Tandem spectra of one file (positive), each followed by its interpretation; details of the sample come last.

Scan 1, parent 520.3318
94.931	2
95.122	2
104.993	10
128.953	30
131.071	4	C6H11O3+
133.086	100	C6H13O3+
134.019	5
160.033	8
177.112	28	C8H17O4+
186.993	3
188.193	2
191.041	3
221.138	5	C10H21O5+
292.959	6
367.864	2
495.010	3
Assignment: [M+NH4]+ of C22H46O12; best candidate, uncertain: undecaethylene glycol, OCCOCCOCCOCCOCCOCCOCCOCCOCCOCCOCCO. A better scan would help confirm this. Estimated probability 0.66. Retention time: 192 s.
Structure candidates for C22H46O12 [M+NH4]+, most likely first: undecaethylene glycol, OCCOCCOCCOCCOCCOCCOCCOCCOCCOCCOCCO (66%); not listed (34%)

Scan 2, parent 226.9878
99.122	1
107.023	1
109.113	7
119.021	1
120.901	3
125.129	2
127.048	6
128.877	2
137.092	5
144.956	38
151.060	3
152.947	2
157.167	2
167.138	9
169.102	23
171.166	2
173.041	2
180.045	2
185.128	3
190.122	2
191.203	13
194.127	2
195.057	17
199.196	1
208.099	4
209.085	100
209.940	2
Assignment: Probably not a sample metabolite as such: salt cluster ion, C4H7O5Na4+. A better scan would help confirm this. Estimated probability 0.94. Retention time: 199 s.

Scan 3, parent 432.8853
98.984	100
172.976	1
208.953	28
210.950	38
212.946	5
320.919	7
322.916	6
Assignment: Reads as inorganic or metal-containing ion. Estimated probability 0.80. Retention time: 205 s.

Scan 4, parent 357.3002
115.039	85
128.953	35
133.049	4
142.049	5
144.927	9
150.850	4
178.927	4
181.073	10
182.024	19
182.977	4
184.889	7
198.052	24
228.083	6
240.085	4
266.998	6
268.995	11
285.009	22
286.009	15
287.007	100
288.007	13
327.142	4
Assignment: Tentative composition C21H41O4+. A better scan would help confirm this. Some main peaks are unassigned, so the spectrum may be mixed. Retention time: 207 s.

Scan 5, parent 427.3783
97.028	2
100.112	2
101.060	33	C5H9O2+
102.092	5
110.942	2
111.044	82	C6H7O2+
128.953	8
129.055	67	C6H9O3+
136.062	100
141.163	2
147.065	8	C6H11O4+
160.091	2
164.922	3
176.863	1
180.191	1
185.117	2
187.936	1
254.203	2
269.211	12	C16H29O3+
274.909	2
286.838	2
330.056	2
348.070	24
416.158	2
Assignment: Composition C26H51O4+; not identified further. Class: Fatty Acyls. Estimated probability 1.00. Retention time: 209 s.

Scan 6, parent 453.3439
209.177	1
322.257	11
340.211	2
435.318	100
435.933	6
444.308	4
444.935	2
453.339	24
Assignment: Composition C24H45N4O4+; not identified further. A better scan would help confirm this. Some main peaks are unassigned, so the spectrum may be mixed. Retention time: 215 s.

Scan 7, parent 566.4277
114.091	2
204.006	1
209.165	4	C12H21N2O+
210.050	3
226.191	1
227.175	1
228.159	2
322.249	5	C18H32N3O2+
339.276	1
340.260	1
341.243	2
379.069	2
434.348	1
435.332	11	C24H43N4O3+
452.359	1
453.343	5	C24H45N4O4+
548.416	55	C30H54N5O4+ loss of H2O
566.426	100	C30H56N5O5+ (precursor)
Assignment: C30H56N5O5+; most likely C30H55N5O5 as [M+H]+. No structure assigned. Estimated probability 0.81. Retention time: 218 s.
Structure candidates for C30H55N5O5 [M+H]+, most likely first: O=C1CCCCCNC(=O)CCCCCNC(=O)CCCCCNC(=O)CCCCCNC(=O)CCCCCN1 (45%); not listed (55%)

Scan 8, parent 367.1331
114.052	2
159.957	100	C3N2O4S+•
208.019	17	C10H8O3S+•
232.013	6
247.112	2
267.208	1
308.957	12
335.050	21
340.022	5
349.070	6
Assignment: [M+H]+ of C17H22N2O5S; best candidate, uncertain: COC(=O)C(NC(=O)Cc1ccccc1)C1NC(C(=O)O)C(C)(C)S1. A better scan would help confirm this. Estimated probability 0.67. Retention time: 222 s.
Structure candidates for C17H22N2O5S [M+H]+, most likely first: COC(=O)C(NC(=O)Cc1ccccc1)C1NC(C(=O)O)C(C)(C)S1 (67%); not listed (33%)

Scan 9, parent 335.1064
114.037	23	C5H8NS+
115.116	11
160.043	100	C6H10NO2S+
164.921	21
176.070	46	C10H10NO2+
189.070	12
204.032	43	C7H10NO4S+
210.050	20	C14H10S+•
216.132	19
217.062	25
222.043	57
227.104	12
247.869	11
266.125	14
266.798	11
303.144	17
Assignment: [M+H]+ of C16H18N2O4S; a weak lead is Penicillin G, CC1(C)SC2C(NC(=O)Cc3ccccc3)C(=O)N2C1C(=O)O or something close to it. Estimated probability 0.65. Retention time: 226 s.
Structure candidates for C16H18N2O4S [M+H]+, most likely first: Penicillin G, CC1(C)SC2C(NC(=O)Cc3ccccc3)C(=O)N2C1C(=O)O (50%); benzylpenillic acid, CC1(C)SC2C(C(=O)O)N=C(Cc3ccccc3)N2C1C(=O)O (4%); not listed (46%)

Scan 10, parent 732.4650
383.232	7	C23H31N2O3+
454.397	1
463.364	2
468.346	4
496.354	58	C30H46N3O3+
539.394	2
562.456	1
567.415	100
568.307	2
714.396	18
Assignment: C37H62N7O8+; most likely C37H61N7O8 as [M+H]+. No structure assigned. A better scan would help confirm this. Estimated probability 0.86. Retention time: 232 s.

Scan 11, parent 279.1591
109.102	7	C8H13+
109.900	4
125.059	8	C7H9O2+
141.123	4
149.023	35	C8H5O3+
159.080	30	C11H11O+
177.174	5
179.085	5	C14H11+
201.046	7
211.928	5
219.056	5
219.994	16
261.144	5
265.252	5
279.156	100
Assignment: C16H23O4+; most likely C16H22O4 as [M+H]+. No structure assigned. Class: Benzene and substituted derivatives. Estimated probability 0.80. Retention time: 233 s.

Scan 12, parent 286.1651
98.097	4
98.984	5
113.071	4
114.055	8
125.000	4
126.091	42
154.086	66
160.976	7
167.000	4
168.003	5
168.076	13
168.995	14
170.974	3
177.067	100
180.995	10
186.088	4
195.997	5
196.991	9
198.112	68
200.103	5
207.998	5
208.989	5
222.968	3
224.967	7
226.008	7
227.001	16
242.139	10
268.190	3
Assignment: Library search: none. No confident formula. Small ions: 126.091 C7H12NO+, 114.055 C5H8NO2+. Retention time: 242 s.

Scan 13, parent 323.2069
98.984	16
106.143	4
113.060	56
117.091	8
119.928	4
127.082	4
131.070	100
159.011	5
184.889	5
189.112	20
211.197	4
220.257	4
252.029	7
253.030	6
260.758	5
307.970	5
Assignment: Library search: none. Formula candidates: C15H31O7+ 0.32. Small ions: 131.070 C6H11O3+, 117.091 C6H13O2+, 113.060 C6H9O2+. Retention time: 250 s.

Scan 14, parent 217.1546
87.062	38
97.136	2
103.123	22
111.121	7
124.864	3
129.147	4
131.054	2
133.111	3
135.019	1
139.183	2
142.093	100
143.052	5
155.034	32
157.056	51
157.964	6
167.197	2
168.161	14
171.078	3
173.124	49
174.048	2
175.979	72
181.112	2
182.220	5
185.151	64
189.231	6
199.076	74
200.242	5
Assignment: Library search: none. No confident formula. Small ions: 103.123 C5H15N2+. Retention time: 271 s.

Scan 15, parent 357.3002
91.892	4
111.949	5
115.039	100	C5H7O3+
115.129	4
115.964	18
133.049	7	C5H9O4+
232.079	5
265.212	5
286.011	7
287.006	14
287.121	9
288.111	53
Assignment: C21H41O4+; most likely C21H40O4 as [M+H]+. No structure assigned. Class: Fatty Acyls. A better scan would help confirm this. Estimated probability 0.91. Retention time: 273 s.

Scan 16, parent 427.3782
101.060	51	C5H9O2+
102.092	3
111.044	100	C6H7O2+
115.085	2
129.055	63	C6H9O3+
147.065	4
164.921	3
203.052	2
216.258	2
246.827	2
269.209	4
397.753	2
402.344	2
Assignment: C26H51O4+; most likely C26H50O4 as [M+H]+. No structure assigned. Estimated probability 0.99. Retention time: 275 s.
Structure candidates for C26H50O4 [M+H]+, most likely first: bis(8-methylnonyl) hexanedioate, CC(C)CCCCCCCOC(=O)CCCCC(=O)OCCCCCCCC(C)C (21%); didecyl hexanedioate, CCCCCCCCCCOC(=O)CCCCC(=O)OCCCCCCCCCC (8%); bis(5-methyl-2-propan-2-ylhexyl) hexanedioate, CC(C)CCC(COC(=O)CCCCC(=O)OCC(CCC(C)C)C(C)C)C(C)C (3%); not listed (68%)

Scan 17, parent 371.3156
101.060	50	C5H9O2+
109.100	5
111.044	100	C6H7O2+
119.856	4
129.055	90	C6H9O3+
136.062	7
147.065	15	C6H11O4+
159.074	4
184.887	5
195.036	10
206.003	4
267.002	5
268.263	15
280.867	5
281.039	4
281.056	4
285.010	28
291.999	3
294.179	4
294.752	4
328.174	4
355.070	15
Assignment: Tentative composition C22H43O4+. A better scan would help confirm this. Estimated probability 0.87. Retention time: 277 s.

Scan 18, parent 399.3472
101.060	32	C5H9O2+
101.096	9	C6H13O+
109.102	6	C8H13+
111.044	83	C6H7O2+
112.138	4
125.000	6
129.055	67	C6H9O3+
143.010	12
147.065	8	C6H11O4+
176.208	4
184.889	12
199.073	100
255.196	11	C15H27O3+
263.034	4
280.173	4
299.161	33
324.324	4
331.986	4
376.730	6
381.312	11
Assignment: C24H47O4+; most likely C24H46O4 as [M+H]+. No structure assigned. Class: Fatty Acyls. Estimated probability 0.96. Retention time: 286 s.
Structure candidates for C24H46O4 [M+H]+, most likely first: bis(7-methyloctyl) hexanedioate, CC(C)CCCCCCOC(=O)CCCCC(=O)OCCCCCCC(C)C (13%); bis(3,5,5-trimethylhexyl) hexanedioate, CC(CCOC(=O)CCCCC(=O)OCCC(C)CC(C)(C)C)CC(C)(C)C (5%); dinonyl hexanedioate, CCCCCCCCCOC(=O)CCCCC(=O)OCCCCCCCCC (4%); not listed (78%)

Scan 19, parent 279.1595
95.085	23	C7H11+
106.890	16
109.101	23	C8H13+
120.966	24
123.081	17	C8H11O+
145.101	16	C11H13+
149.023	100	C8H5O3+
171.223	12
174.999	15
181.229	12
188.107	14
201.045	23
261.145	17
261.220	25
Assignment: C16H23O4+; most likely C16H22O4 as [M+H]+. No structure assigned. Class: Benzene and substituted derivatives. Estimated probability 0.84. Retention time: 293 s.
Structure candidates for C16H22O4 [M+H]+, most likely first: Dibutyl phthalate, CCCCOC(=O)c1ccccc1C(=O)OCCCC (10%); Diisobutyl phthalate, CC(C)COC(=O)c1ccccc1C(=O)OCC(C)C (3%); not listed (87%)

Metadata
Sample origin: Homo sapiens
Mass spectrometer: LTQ Orbitrap Velos
Study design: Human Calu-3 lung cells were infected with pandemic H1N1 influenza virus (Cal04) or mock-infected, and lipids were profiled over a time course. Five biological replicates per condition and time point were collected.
Time: 48 h
Strain: Calu-3
Material: cultured lung cells, lipid extract
Extract: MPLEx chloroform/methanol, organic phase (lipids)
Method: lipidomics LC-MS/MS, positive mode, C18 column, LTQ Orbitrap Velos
Treatment: mock infection
Dataset: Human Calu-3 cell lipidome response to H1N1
